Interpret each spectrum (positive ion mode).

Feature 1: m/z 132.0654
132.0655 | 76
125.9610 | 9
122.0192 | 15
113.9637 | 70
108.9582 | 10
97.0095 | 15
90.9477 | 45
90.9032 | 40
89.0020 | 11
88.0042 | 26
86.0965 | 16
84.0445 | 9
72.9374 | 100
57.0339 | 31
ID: Best ion formula, uncertain: C5H10NO3+. Some main peaks are unassigned, so the spectrum may be mixed. Retention time: 522 s.

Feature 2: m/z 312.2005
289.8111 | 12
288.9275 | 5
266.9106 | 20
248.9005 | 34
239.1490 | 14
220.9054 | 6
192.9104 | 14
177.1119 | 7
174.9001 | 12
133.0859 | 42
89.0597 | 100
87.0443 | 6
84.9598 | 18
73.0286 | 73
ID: Ion C13H30NO7+, likely [M+NH4]+ of C13H26O7; structure open. (p = 0.89). Retention time: 523 s.
Structure candidates for C13H26O7 [M+NH4]+, most likely first: 17% O=CCCOCCOCCOCCOCCOCCO (in silico); 6% OCCOCCOCCOCCOCCOCC1CO1; 77% not listed
Annotated peaks: 239.1490 C10H23O6+ loss of C3H7NO; 177.1119 C8H17O4+; 89.0597 C4H9O2+; 87.0443 C4H7O2+; 73.0286 C3H5O2+

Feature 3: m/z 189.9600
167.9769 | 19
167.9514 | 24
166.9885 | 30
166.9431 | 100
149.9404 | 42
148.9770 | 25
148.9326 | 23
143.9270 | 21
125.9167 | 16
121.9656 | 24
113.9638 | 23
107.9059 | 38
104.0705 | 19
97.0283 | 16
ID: Likely inorganic or metal-containing ion. (p = 0.80). Retention time: 524 s.

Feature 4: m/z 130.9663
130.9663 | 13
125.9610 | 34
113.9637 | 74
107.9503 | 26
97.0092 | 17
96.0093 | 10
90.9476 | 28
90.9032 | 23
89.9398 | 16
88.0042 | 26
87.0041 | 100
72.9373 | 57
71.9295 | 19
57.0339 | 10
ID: Likely iron adduct ion: FeC2H5NO2+. (p = 0.97). Retention time: 524 s.

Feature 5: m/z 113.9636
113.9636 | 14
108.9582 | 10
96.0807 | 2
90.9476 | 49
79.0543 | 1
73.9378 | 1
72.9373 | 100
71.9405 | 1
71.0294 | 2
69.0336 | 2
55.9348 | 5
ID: Likely iron adduct ion: FeC2H4NO+. (p = 0.97). Retention time: 527 s.

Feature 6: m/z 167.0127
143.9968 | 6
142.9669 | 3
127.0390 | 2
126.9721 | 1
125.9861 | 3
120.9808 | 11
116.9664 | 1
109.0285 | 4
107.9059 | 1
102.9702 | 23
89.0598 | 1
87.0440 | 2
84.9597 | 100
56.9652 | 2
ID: Likely inorganic or metal-containing ion. (p = 0.80). Retention time: 527 s.

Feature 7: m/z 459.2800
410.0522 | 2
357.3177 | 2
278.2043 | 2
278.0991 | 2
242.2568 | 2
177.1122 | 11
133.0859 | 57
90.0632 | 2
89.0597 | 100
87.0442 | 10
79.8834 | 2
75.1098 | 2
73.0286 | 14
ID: Likely decaethylene glycol, OCCOCCOCCOCCOCCOCCOCCOCCOCCOCCO or a close isomer (C20H42O11, [M+H]+). Class: Organooxygen compounds. (p = 0.88). Retention time: 528 s.
Structure candidates for C20H42O11 [M+H]+, most likely first: 46% decaethylene glycol, OCCOCCOCCOCCOCCOCCOCCOCCOCCOCCO; 54% not listed
Annotated peaks: 177.1122 C8H17O4+; 89.0597 C4H9O2+; 87.0442 C4H7O2+; 73.0286 C3H5O2+

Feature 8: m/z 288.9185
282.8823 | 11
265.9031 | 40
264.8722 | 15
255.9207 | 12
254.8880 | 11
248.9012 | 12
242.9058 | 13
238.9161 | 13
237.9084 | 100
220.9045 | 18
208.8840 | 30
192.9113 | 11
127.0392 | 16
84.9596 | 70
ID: Likely inorganic or metal-containing ion. (p = 0.80). Retention time: 530 s.

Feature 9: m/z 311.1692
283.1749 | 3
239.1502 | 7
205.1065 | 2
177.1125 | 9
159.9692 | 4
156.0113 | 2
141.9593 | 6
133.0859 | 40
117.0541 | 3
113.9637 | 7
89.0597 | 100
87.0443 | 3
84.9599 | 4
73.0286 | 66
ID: Tentatively O=COCCOCCOCCOCCOCCOCCO or a related isomer (C13H26O8, [M+H]+). Class: Carboxylic acids and derivatives. (p = 0.52). Retention time: 530 s.
Structure candidates for C13H26O8 [M+H]+, most likely first: 41% O=COCCOCCOCCOCCOCCOCCO; 3% O=C(O)CCOCCOCCOCCOCCOCCO; 56% not listed
Annotated peaks: 177.1125 C8H17O4+; 89.0597 C4H9O2+; 73.0286 C3H5O2+

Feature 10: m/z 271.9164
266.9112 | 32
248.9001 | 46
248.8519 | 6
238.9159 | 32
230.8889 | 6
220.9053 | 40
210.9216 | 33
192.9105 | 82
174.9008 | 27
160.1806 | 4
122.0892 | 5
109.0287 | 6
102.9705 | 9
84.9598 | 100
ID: Likely inorganic or metal-containing ion. (p = 0.80). Retention time: 533 s.

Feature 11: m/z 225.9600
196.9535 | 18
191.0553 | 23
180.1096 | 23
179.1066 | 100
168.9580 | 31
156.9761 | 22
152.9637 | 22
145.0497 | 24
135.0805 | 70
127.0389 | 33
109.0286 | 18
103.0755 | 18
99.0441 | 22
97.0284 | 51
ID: Formula: undetermined. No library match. Retention time: 533 s.

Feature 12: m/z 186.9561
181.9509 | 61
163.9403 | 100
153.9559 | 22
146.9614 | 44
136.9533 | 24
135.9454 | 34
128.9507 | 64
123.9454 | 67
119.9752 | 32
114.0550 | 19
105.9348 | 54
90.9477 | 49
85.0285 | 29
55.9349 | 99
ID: Likely inorganic or metal-containing ion. (p = 0.80). Retention time: 534 s.

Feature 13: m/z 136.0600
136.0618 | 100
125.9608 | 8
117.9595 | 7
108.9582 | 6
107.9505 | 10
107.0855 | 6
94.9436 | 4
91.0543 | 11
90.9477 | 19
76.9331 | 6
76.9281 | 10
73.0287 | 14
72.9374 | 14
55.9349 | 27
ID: Fragments with one fitting formula: 73.0287 C3H5O2+. Formula: undetermined. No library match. Retention time: 535 s.

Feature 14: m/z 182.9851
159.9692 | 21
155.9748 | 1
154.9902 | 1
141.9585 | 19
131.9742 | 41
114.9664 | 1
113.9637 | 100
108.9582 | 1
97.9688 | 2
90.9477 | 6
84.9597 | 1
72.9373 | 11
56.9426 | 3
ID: Likely inorganic or metal-containing ion. (p = 0.80). Retention time: 535 s.

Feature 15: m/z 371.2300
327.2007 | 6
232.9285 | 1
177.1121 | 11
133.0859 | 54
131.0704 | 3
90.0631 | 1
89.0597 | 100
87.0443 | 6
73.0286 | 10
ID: Likely Octaethylene glycol, OCCOCCOCCOCCOCCOCCOCCOCCO or a close isomer (C16H34O9, [M+H]+). (p = 0.77). Retention time: 536 s.
Structure candidates for C16H34O9 [M+H]+, most likely first: 33% Octaethylene glycol, OCCOCCOCCOCCOCCOCCOCCOCCO; 67% not listed
Annotated peaks: 327.2007 C14H31O8+ loss of C2H4O; 177.1121 C8H17O4+; 89.0597 C4H9O2+; 87.0443 C4H7O2+; 73.0286 C3H5O2+

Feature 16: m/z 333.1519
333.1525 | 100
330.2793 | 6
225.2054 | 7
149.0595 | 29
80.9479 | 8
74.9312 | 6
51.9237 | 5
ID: Composition C13H26NaO8+; not identified further. This ion alone may not settle the call. Retention time: 539 s.

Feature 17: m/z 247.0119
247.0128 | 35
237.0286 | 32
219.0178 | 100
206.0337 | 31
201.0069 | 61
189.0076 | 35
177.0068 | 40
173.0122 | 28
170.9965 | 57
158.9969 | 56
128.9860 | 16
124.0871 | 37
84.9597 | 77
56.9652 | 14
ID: Likely metal adduct ion. (p = 0.87). Retention time: 540 s.

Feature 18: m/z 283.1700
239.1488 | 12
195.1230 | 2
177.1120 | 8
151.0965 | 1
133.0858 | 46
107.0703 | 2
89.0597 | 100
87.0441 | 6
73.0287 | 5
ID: Fragments with one fitting formula: 89.0597 C4H9O2+, 87.0441 C4H7O2+, 73.0287 C3H5O2+. Formula: undetermined. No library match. Retention time: 540 s.

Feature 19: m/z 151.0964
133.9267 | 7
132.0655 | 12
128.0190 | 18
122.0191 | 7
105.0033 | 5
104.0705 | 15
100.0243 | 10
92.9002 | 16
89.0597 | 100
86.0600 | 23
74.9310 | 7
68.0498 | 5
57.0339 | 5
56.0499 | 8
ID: Tentatively Triethylene glycol, OCCOCCOCCO or a related isomer (C6H14O4, [M+H]+). (p = 0.52). Retention time: 542 s.
Structure candidates for C6H14O4 [M+H]+, most likely first: 47% Triethylene glycol, OCCOCCOCCO; 53% not listed
Annotated peaks: 89.0597 C4H9O2+ loss of C2H6O2; 57.0339 C3H5O+ loss of C3H10O3

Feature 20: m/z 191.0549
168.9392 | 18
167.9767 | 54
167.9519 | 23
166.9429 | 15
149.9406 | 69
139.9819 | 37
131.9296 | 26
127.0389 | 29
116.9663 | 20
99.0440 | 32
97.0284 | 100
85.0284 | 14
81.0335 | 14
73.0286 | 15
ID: Composition C7H11O6+; not identified further. Some main peaks are unassigned, so the spectrum may be mixed. Retention time: 543 s.

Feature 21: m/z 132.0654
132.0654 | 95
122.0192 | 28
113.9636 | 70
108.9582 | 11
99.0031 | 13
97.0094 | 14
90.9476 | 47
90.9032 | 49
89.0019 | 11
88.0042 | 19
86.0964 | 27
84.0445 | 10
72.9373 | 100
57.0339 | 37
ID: Best ion formula, uncertain: C5H10NO3+. Some main peaks are unassigned, so the spectrum may be mixed. Retention time: 543 s.

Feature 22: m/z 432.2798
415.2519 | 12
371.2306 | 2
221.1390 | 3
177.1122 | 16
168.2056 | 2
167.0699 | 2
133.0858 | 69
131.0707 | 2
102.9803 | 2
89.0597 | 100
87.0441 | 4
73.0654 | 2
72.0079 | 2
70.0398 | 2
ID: [M+NH4]+ of C18H38O10, probably Nonaethylene glycol, OCCOCCOCCOCCOCCOCCOCCOCCOCCO. (p = 0.88). Retention time: 543 s.
Structure candidates for C18H38O10 [M+NH4]+, most likely first: 88% Nonaethylene glycol, OCCOCCOCCOCCOCCOCCOCCOCCOCCO; 12% not listed
Annotated peaks: 415.2519 C18H39O10+ loss of NH3; 177.1122 C8H17O4+ from *CCOCCOCCOCCO; 89.0597 C4H9O2+ from *CCOCCO

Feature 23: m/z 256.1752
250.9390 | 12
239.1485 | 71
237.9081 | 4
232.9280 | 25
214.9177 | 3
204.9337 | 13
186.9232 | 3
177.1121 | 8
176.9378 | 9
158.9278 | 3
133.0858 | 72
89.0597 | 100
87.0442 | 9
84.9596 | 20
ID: [M+NH4]+ of C10H22O6; best candidate, uncertain: pentaethylene glycol, OCCOCCOCCOCCOCCO. (p = 0.61). Retention time: 545 s.
Structure candidates for C10H22O6 [M+NH4]+, most likely first: 61% pentaethylene glycol, OCCOCCOCCOCCOCCO; 39% not listed
Annotated peaks: 239.1485 C10H23O6+ loss of NH3; 177.1121 C8H17O4+ loss of C2H9NO2; 89.0597 C4H9O2+; 87.0442 C4H7O2+

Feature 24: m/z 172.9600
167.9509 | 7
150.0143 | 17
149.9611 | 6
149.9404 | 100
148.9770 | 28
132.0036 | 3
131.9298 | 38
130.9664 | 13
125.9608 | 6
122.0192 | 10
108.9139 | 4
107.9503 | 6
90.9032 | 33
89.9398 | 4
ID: Likely inorganic or metal-containing ion. (p = 0.80). Retention time: 547 s.

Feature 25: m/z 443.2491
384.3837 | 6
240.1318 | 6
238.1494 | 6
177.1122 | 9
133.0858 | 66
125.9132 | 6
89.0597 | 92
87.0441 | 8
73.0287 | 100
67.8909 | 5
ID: Ion C19H39O11+, likely [M+H]+ of C19H38O11; structure open. (p = 0.76). Retention time: 549 s.
Structure candidates for C19H38O11 [M+H]+, most likely first: 17% O=COCCOCCOCCOCCOCCOCCOCCOCCOCCO (in silico); 5% O=C(O)CCOCCOCCOCCOCCOCCOCCOCCOCCO; 78% not listed
Annotated peaks: 177.1122 C8H17O4+; 89.0597 C4H9O2+; 87.0441 C4H7O2+; 73.0287 C3H5O2+

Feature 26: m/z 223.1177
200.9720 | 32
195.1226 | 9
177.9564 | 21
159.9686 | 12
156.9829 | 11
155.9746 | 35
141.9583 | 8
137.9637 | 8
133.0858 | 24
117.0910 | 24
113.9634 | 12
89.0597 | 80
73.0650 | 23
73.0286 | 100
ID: Tentatively 2-[2-[2-(2-hydroxyethoxy)ethoxy]ethoxy]ethyl formate, O=COCCOCCOCCOCCO or a related isomer (C9H18O6, [M+H]+). (p = 0.52). Retention time: 549 s.
Structure candidates for C9H18O6 [M+H]+, most likely first: 45% 2-[2-[2-(2-hydroxyethoxy)ethoxy]ethoxy]ethyl formate, O=COCCOCCOCCOCCO; 55% not listed
Annotated peaks: 195.1226 C8H19O5+ loss of CO; 117.0910 C6H13O2+; 89.0597 C4H9O2+; 73.0650 C4H9O+; 73.0286 C3H5O2+

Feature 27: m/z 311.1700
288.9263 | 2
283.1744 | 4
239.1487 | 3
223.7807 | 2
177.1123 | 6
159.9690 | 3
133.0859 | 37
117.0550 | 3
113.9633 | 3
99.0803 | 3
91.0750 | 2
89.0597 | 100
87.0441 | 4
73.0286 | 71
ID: Tentatively O=COCCOCCOCCOCCOCCOCCO or a related isomer (C13H26O8, [M+H]+). (p = 0.52). Retention time: 551 s.
Structure candidates for C13H26O8 [M+H]+, most likely first: 41% O=COCCOCCOCCOCCOCCOCCO; 3% O=C(O)CCOCCOCCOCCOCCOCCO; 56% not listed
Annotated peaks: 177.1123 C8H17O4+; 89.0597 C4H9O2+; 73.0286 C3H5O2+

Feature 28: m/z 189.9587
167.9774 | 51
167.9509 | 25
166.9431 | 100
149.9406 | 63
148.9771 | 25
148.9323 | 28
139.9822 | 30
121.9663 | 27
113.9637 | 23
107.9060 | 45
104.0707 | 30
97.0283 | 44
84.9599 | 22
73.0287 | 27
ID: Likely inorganic or metal-containing ion. (p = 0.80). Retention time: 553 s.

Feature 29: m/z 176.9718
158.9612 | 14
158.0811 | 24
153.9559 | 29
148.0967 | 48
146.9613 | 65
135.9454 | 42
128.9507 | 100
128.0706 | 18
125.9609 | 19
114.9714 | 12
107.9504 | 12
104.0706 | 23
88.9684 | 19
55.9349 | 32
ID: Likely inorganic or metal-containing ion. (p = 0.80). Retention time: 554 s.

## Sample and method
Source given for the study: environmental samples
Acquired on: Q Exactive
Study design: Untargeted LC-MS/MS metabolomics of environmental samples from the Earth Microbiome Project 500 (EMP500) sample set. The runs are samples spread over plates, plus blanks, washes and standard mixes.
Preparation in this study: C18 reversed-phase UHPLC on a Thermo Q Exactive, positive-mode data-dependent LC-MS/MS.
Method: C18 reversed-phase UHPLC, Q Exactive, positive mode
Data set: EMP 500 Metabolomics
Tags: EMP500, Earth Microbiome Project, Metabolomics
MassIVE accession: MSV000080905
